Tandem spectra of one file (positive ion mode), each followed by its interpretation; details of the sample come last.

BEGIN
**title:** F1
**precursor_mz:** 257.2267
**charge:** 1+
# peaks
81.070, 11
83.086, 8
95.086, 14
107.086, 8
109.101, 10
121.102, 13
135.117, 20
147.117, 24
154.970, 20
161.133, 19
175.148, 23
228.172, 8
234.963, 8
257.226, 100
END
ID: Best ion formula, uncertain: C19H29+. Estimated probability 0.83. Eluted at 3.9 min.
Annotated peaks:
81.070 = C6H9+
83.086 = C6H11+
95.086 = C7H11+
107.086 = C8H11+
109.101 = C8H13+
121.102 = C9H13+
135.117 = C10H15+
147.117 = C11H15+
161.133 = C12H17+ (C7H12 lost)
175.148 = C13H19+ (C6H10 lost)
257.226 = C19H29+ (precursor)

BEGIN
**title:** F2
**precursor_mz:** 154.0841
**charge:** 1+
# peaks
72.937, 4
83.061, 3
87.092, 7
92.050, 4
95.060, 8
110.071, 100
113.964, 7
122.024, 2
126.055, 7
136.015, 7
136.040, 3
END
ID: Ion formula C6H13NNaO2+; adduct and structure open. This ion alone may not settle the call. Eluted at 0.4 min.

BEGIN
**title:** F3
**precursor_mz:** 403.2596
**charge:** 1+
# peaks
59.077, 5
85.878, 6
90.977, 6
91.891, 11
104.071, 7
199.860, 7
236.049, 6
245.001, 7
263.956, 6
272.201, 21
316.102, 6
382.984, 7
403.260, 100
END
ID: Best ion formula, uncertain: C23H35N2O4+. Eluted at 3.6 min.

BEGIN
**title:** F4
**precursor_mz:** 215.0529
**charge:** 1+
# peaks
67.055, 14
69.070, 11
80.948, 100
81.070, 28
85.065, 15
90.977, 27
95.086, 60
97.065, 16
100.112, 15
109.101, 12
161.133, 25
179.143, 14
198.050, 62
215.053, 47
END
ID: Small ions: 85.065 C5H9O+. Eluted at 3.7 min.

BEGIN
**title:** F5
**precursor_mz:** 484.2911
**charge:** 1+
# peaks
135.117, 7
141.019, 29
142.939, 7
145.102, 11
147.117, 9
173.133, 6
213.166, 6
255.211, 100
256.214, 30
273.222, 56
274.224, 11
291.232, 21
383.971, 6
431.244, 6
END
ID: Likely Androsterone glucuronide, CC12CCC3C(CCC4CC(OC5OC(C(=O)O)C(O)C(O)C5O)CCC43C)C1CCC2=O or a close isomer (C25H38O8, [M+NH4]+). Class: Steroids and steroid derivatives. Estimated probability 0.72. Eluted at 4.0 min.
Annotated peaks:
135.117 = C10H15+
141.019 = C6H5O4+
145.102 = C11H13+
147.117 = C11H15+
173.133 = C13H17+
255.211 = C19H27+
273.222 = C19H29O+
291.232 = C19H31O2+
431.244 = C25H35O6+ (2 H2O + NH3 lost)
Possible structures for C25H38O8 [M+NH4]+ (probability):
Androsterone glucuronide, CC12CCC3C(CCC4CC(OC5OC(C(=O)O)C(O)C(O)C5O)CCC43C)C1CCC2=O (0.72)
5alpha-dihydrotestosterone 17-O-(beta-glucuronate), CC12CCC(=O)CC1CCC1C2CCC2(C)C(OC3OC(C(=O)O)C(O)C(O)C3O)CCC12 (0.05)
something else (0.23)

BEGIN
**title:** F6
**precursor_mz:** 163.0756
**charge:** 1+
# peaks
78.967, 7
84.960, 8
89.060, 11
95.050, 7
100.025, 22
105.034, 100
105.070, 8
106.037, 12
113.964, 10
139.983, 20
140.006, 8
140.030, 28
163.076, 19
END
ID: Ion formula C10H11O2+; adduct and structure open. Eluted at 3.7 min.

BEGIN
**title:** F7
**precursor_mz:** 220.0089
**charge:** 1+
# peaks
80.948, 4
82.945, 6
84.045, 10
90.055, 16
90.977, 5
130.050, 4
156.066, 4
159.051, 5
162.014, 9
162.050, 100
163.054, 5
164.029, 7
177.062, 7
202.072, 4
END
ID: Unknown. Eluted at 0.3 min.

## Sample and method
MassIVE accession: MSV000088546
